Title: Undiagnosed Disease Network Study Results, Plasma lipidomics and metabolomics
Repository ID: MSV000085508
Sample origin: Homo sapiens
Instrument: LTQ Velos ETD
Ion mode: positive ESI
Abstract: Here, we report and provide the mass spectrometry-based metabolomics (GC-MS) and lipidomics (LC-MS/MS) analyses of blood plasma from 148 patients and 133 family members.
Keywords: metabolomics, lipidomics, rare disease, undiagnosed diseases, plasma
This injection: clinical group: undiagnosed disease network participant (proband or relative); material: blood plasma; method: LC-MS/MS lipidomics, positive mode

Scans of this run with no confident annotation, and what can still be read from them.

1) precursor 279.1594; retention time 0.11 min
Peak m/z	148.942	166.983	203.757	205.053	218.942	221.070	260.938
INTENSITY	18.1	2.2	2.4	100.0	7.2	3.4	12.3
Ion formula C16H23O4+; adduct and structure open. This scan alone may not settle the call. Some main peaks are unassigned, so the spectrum may be mixed.

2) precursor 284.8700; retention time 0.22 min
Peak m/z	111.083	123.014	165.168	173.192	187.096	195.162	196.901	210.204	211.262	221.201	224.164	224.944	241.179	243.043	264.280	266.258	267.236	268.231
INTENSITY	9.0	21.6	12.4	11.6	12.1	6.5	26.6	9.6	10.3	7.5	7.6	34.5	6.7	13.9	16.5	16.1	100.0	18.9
Reads as inorganic or metal-containing ion. This scan alone may not settle the call. (p = 0.78)

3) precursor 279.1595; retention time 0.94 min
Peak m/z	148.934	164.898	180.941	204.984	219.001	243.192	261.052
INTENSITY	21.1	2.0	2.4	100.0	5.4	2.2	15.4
Ion formula C16H23O4+; adduct and structure open. This scan alone may not settle the call. Some main peaks are unassigned, so the spectrum may be mixed.

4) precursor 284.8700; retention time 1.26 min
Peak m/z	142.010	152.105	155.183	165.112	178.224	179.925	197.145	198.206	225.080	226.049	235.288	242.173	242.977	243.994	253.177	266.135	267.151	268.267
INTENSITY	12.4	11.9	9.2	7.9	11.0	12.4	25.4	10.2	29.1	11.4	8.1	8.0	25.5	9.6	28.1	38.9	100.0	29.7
Reads as inorganic or metal-containing ion. This scan alone may not settle the call. (p = 0.78)

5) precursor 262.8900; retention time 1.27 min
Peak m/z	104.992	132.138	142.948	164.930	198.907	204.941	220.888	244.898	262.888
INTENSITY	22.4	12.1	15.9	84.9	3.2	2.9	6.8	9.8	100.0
Reads as inorganic or metal-containing ion. (p = 0.80)

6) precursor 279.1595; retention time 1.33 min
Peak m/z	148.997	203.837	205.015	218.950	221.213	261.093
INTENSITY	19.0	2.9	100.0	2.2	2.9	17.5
Tentative composition C16H23O4+. This scan alone may not settle the call. Some main peaks are unassigned, so the spectrum may be mixed.

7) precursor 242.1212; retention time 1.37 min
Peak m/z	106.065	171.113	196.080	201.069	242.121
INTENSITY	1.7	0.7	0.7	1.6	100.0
C12H20NO2S+; most likely C12H19NO2S as [M+H]+. No structure assigned. This scan alone may not settle the call. (p = 0.71).
Peak formulas, by exact mass: 106.065 = C7H8N+ (loss of C5H12O2S); 196.080 = C10H14NOS+ (loss of C2H6O); 242.121 = precursor

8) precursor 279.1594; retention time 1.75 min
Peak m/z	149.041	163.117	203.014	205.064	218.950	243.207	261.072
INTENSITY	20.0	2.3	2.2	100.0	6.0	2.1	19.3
Ion formula C16H23O4+; adduct and structure open. This scan alone may not settle the call. Some main peaks are unassigned, so the spectrum may be mixed.
